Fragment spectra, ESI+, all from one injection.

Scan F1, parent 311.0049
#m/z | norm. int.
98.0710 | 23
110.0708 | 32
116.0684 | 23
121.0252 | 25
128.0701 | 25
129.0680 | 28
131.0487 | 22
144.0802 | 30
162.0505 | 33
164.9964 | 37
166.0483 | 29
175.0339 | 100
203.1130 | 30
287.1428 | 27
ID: Unassigned. Retention time: 101 s.

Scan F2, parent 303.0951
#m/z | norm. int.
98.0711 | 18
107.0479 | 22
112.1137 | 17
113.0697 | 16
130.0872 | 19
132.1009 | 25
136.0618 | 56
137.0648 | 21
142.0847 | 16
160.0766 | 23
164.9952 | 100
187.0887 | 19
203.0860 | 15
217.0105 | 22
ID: By mass alone: 130.0872 C6H12NO2+. Retention time: 102 s.

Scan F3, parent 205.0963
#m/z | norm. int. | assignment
103.0532 | 15 | C8H7+ (loss of C3H6N2O2)
105.0686 | 53 | C8H9+ (loss of C3H4N2O2)
115.0527 | 21 | C9H7+ (loss of C2H6N2O2)
117.0569 | 11 | 
120.0797 | 16 | C8H10N+ (loss of C3H3NO2)
128.0612 | 24 | 
129.0692 | 35 | C10H9+ (loss of CH4N2O2)
131.0492 | 8 | C9H7O+ (loss of C2H6N2O)
132.0802 | 50 | C9H10N+ (loss of C2H3NO2)
133.0641 | 100 | C9H9O+ (loss of C2H4N2O)
150.0907 | 52 | C9H12NO+ (loss of C2HNO)
155.0602 | 12 | C10H7N2+ (loss of CH6O2)
160.0759 | 11 | C10H10NO+ (loss of CH3NO)
203.0837 | 13 | 
ID: Ion C11H13N2O2+, likely [M+H]+ of C11H12N2O2; structure open. Estimated probability 0.77. Retention time: 106 s.

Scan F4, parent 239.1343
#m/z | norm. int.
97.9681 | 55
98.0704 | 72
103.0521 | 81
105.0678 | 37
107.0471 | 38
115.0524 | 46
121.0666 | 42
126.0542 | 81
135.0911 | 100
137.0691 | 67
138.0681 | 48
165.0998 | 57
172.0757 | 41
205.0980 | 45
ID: Not annotated. Retention time: 108 s.

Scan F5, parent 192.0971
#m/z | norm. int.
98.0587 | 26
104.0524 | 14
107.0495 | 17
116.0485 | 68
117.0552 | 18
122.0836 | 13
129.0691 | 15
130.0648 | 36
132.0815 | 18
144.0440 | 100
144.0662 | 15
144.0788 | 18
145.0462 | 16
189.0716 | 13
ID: The ion is C9H15NNaO2+. This ion alone may not settle the call. Retention time: 109 s.

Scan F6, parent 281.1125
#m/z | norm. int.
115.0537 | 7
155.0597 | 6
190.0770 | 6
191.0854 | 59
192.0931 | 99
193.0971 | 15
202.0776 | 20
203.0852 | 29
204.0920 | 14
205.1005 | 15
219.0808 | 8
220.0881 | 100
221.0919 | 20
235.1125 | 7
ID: Best ion formula, uncertain: C13H17N2O5+. This scan alone may not settle the call. Much of the strong signal is not assigned to this ion. Retention time: 112 s.

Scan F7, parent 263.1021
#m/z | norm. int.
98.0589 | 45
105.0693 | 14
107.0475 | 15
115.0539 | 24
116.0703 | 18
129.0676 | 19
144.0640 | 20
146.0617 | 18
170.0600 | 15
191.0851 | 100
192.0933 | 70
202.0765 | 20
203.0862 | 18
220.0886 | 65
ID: By mass alone: 116.0703 C5H10NO2+. Retention time: 122 s.

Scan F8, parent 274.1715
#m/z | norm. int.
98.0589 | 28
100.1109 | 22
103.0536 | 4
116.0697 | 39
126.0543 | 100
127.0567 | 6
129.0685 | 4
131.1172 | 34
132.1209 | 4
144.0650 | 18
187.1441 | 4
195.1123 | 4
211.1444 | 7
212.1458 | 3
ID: By mass alone: 100.1109 C6H14N+. Retention time: 123 s.

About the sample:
Source: Photorhabdus or Xenorhabdus
Mass spectrometer: impact
Preparation in this study: Bacterial cultures grown in two media, extracted with methanol, analysed by LC-MS/MS on a Bruker impact qTOF.
Run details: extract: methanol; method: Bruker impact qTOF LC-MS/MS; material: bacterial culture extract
Dataset: PhotoXeno Thai screen
